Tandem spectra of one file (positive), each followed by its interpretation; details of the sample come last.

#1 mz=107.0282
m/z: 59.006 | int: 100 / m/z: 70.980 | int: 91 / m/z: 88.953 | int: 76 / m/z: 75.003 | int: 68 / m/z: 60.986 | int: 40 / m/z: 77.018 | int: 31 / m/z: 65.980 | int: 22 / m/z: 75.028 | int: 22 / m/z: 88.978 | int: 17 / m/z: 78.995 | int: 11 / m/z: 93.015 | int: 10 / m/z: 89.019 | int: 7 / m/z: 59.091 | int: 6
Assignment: Neutral losses: CH2O to 77.018, C2H6O to 60.986. Elutes at 6 s.

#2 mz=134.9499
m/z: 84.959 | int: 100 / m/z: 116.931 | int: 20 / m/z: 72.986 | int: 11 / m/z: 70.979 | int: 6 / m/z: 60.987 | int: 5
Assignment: Reads as inorganic or metal-containing ion. Elutes at 17 s.

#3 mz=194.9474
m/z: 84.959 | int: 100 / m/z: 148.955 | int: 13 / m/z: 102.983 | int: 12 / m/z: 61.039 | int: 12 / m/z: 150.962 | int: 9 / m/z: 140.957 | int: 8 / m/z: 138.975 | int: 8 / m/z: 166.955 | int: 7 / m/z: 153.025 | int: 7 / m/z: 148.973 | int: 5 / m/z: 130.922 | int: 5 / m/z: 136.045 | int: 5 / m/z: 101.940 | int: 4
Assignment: Reads as inorganic or metal-containing ion. Elutes at 26 s.

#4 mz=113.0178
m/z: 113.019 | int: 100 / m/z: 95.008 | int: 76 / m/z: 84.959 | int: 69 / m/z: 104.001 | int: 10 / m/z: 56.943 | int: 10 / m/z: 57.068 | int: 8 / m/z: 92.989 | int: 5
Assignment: Neutral losses: H2O to 95.008. Elutes at 29 s.

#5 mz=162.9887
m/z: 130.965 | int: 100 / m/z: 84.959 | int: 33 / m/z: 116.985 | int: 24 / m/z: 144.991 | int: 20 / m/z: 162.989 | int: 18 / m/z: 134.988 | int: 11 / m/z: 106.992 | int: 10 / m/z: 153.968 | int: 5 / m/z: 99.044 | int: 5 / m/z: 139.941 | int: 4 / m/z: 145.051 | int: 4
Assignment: Reads as inorganic or metal-containing ion. Elutes at 42 s.

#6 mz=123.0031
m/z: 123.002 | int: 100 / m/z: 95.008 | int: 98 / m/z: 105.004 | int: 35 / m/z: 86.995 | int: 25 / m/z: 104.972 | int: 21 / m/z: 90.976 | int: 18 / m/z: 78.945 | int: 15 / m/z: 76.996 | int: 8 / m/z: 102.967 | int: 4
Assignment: Neutral losses: CO to 95.008, CH4O to 90.976. Elutes at 57 s.

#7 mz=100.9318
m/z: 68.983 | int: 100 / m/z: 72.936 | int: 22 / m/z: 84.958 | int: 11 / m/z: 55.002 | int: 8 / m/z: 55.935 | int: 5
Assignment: Reads as inorganic or metal-containing ion. Elutes at 61 s.

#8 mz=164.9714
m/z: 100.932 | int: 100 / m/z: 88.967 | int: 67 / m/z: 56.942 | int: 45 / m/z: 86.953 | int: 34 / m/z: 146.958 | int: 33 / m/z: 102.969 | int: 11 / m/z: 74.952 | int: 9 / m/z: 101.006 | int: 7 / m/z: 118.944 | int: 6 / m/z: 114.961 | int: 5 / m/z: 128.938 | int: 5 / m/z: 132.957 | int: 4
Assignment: Reads as inorganic or metal-containing ion. Elutes at 63 s.

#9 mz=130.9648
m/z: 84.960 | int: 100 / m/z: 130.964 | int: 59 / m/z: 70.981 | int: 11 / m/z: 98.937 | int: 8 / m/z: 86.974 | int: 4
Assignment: Reads as inorganic or metal-containing ion. This scan alone may not settle the call. Elutes at 65 s.

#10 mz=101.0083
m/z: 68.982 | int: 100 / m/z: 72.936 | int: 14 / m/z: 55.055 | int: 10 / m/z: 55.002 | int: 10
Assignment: Reads as inorganic or metal-containing ion. Elutes at 66 s.

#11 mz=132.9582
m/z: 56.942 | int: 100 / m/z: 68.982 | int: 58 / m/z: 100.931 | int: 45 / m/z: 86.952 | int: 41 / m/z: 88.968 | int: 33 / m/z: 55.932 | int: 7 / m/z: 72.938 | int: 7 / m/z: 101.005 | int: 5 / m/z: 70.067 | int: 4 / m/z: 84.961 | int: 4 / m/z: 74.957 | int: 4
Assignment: Reads as inorganic or metal-containing ion. Elutes at 66 s.

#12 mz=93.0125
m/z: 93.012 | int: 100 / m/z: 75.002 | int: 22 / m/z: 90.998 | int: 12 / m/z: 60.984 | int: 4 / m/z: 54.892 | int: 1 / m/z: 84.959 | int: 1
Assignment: Ion formula probably CH5N2OS+. Another ion of the same compound would help confirm this. Elutes at 68 s.

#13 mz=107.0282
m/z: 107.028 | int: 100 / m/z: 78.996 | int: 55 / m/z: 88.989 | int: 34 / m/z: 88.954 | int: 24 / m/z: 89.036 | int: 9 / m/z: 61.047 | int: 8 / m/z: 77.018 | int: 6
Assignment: Neutral losses: C2H4 to 78.996, CH2O to 77.018. Elutes at 71 s.

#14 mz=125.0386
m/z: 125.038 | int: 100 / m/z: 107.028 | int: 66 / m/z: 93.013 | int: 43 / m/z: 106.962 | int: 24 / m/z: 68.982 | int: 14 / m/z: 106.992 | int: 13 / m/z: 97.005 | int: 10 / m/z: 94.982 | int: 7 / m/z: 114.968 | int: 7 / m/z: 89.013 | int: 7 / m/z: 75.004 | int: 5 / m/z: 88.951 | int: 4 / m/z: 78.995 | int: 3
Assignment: Probably not a sample metabolite as such: aluminium adduct ion, AlC2H10O4+. Elutes at 72 s.

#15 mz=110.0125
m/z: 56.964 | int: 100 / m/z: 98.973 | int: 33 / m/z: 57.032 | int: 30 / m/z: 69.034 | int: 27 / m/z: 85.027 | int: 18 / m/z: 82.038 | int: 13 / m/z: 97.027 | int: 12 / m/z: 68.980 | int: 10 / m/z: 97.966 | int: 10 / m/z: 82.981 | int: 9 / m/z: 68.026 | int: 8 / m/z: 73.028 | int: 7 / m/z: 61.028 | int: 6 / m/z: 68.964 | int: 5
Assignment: Unassigned. Elutes at 73 s.

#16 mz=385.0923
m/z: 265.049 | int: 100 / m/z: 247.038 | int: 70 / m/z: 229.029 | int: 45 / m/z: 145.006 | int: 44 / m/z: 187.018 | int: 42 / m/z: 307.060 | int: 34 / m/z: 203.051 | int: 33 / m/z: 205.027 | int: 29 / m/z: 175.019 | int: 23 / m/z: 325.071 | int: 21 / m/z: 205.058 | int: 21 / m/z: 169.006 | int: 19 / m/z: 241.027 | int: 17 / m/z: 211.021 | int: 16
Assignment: Neutral losses: C2H4O2 to 325.071, C6H12O6 to 205.027. Candidate ion formulas, none certain: C12H21N2O10S+ 0.20. Elutes at 73 s.

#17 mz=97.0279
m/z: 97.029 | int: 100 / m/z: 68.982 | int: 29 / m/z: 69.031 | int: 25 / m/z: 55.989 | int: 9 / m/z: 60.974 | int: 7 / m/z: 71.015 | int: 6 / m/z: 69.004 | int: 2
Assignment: Ion formula probably C5H5O2+. Another ion of the same compound would help confirm this. Elutes at 74 s.

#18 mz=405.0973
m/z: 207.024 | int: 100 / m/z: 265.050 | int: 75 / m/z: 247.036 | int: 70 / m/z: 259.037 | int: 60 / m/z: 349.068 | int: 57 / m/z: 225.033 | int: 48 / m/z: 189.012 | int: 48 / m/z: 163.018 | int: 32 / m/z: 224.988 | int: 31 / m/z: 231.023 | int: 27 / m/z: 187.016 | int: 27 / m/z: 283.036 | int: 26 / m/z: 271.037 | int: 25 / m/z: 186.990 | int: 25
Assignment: Neutral losses: C6H10O4 to 259.037, C6H12O6 to 225.033. Elutes at 75 s.

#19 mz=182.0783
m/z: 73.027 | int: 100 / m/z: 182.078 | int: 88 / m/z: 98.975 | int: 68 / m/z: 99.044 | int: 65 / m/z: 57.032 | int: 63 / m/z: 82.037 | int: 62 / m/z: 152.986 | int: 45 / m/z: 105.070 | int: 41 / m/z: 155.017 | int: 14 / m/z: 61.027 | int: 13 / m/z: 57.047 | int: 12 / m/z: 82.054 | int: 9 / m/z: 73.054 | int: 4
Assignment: No annotation. Elutes at 75 s.

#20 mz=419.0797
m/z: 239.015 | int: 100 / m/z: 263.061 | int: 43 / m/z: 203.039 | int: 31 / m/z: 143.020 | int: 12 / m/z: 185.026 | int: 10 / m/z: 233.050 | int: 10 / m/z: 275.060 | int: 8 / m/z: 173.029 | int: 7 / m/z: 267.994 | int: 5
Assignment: Neutral losses: C6H12O6 to 239.015. Candidate ion formulas, none certain: C18H20NaO8S+ 0.10. Elutes at 75 s.

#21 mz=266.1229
m/z: 248.112 | int: 100 | ann: C10H18NO6+ (H2O lost) / m/z: 116.070 | int: 25 | ann: C5H10NO2+ / m/z: 86.059 | int: 16 | ann: C4H8NO+ / m/z: 230.102 | int: 16 | ann: C10H16NO5+ (2 H2O lost) / m/z: 169.984 | int: 12 / m/z: 111.981 | int: 11 / m/z: 194.081 | int: 8 | ann: C10H12NO3+ (H8O4 lost) / m/z: 98.060 | int: 8 | ann: C5H8NO+ / m/z: 185.959 | int: 7 / m/z: 266.120 | int: 7 / m/z: 72.045 | int: 6 | ann: C3H6NO+ / m/z: 109.028 | int: 6 | ann: C6H5O2+ / m/z: 175.994 | int: 6 / m/z: 97.028 | int: 6 | ann: C5H5O2+
Assignment: C10H20NO7+; most likely C10H19NO7 as [M+H]+. No structure assigned. Class: Carboxylic acids and derivatives. This scan alone may not settle the call. Elutes at 76 s.
Ranked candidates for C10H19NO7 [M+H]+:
  0.25 1-[(3-carboxypropyl)amino]-1-deoxy-fructofuranose, O=C(O)CCCNCC1(O)OC(CO)C(O)C1O
  0.07 O=C(O)CCCNCC1(O)OCC(O)C(O)C1O
  0.05 O=C(O)CCCNC1C(O)OC(CO)C(O)C1O
  0.03 O=C(O)CCCNCC(=O)C(O)C(O)C(O)CO
  0.03 O=C(O)CCCNCC1OC(O)(CO)C(O)C1O
  0.57 something else

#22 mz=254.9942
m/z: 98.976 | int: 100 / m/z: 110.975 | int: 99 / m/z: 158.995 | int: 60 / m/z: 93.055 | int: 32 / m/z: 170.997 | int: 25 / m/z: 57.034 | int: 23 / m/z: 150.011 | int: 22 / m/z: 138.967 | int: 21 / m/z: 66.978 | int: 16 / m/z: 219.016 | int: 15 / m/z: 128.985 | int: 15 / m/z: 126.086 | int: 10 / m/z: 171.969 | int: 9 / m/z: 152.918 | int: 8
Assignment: Neutral losses: HCl to 219.016. Elutes at 77 s.

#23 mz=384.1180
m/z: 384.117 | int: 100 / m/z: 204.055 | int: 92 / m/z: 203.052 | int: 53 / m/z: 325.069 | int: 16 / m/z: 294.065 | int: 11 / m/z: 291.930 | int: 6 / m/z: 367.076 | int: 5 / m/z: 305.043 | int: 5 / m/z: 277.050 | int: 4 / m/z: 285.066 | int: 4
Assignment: Neutral losses: C6H12O6 to 204.055. Candidate ion formulas, none certain: C17H17F3N3O4+ 0.08. Elutes at 78 s.

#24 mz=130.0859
m/z: 84.081 | int: 100 | ann: C5H10N+ (CH2O2 lost) / m/z: 130.086 | int: 37 | ann: precursor / m/z: 84.959 | int: 14
Assignment: C6H12NO2+; most likely C6H11NO2 as [M+H]+. No structure assigned. Elutes at 83 s.

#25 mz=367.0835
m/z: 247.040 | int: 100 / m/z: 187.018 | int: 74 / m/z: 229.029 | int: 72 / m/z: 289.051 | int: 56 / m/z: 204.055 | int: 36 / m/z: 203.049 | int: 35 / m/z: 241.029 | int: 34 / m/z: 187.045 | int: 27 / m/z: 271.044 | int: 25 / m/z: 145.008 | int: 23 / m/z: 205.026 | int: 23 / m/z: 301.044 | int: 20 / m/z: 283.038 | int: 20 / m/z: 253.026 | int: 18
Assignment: Neutral losses: C6H12O6 to 187.018. Candidate ion formulas, none certain: C12H19N2O9S+ 0.10. Elutes at 85 s.

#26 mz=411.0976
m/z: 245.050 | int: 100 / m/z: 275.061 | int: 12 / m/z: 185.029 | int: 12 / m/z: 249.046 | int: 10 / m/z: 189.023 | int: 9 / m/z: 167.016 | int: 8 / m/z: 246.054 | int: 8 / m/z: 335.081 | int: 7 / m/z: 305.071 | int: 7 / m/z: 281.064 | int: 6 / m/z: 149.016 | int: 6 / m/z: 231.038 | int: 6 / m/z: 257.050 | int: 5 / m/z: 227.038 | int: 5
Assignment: Candidate ion formulas, none certain: C16H19N4O7S+ 0.23. Elutes at 86 s.

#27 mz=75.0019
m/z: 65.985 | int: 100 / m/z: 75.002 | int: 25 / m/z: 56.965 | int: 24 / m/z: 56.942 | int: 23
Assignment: Reads as inorganic or metal-containing ion. Elutes at 91 s.

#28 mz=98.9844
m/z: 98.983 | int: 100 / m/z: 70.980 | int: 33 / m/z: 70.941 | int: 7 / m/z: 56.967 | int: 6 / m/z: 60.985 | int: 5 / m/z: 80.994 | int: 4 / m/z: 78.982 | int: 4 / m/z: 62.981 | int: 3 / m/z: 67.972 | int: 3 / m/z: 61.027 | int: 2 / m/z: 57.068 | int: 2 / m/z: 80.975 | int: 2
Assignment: Reads as inorganic or metal-containing ion. Elutes at 92 s.

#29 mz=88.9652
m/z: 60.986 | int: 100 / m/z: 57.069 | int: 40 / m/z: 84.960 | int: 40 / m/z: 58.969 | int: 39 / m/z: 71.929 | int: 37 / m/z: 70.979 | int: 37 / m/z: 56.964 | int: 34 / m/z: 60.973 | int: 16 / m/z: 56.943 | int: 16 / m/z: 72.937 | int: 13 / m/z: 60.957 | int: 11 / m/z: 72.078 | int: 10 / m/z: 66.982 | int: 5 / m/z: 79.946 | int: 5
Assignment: Reads as inorganic or metal-containing ion. Elutes at 94 s.

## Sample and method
Mass spectrometer: 6545 Q-TOF LC/MS
Sample metadata: run type: blank
Study: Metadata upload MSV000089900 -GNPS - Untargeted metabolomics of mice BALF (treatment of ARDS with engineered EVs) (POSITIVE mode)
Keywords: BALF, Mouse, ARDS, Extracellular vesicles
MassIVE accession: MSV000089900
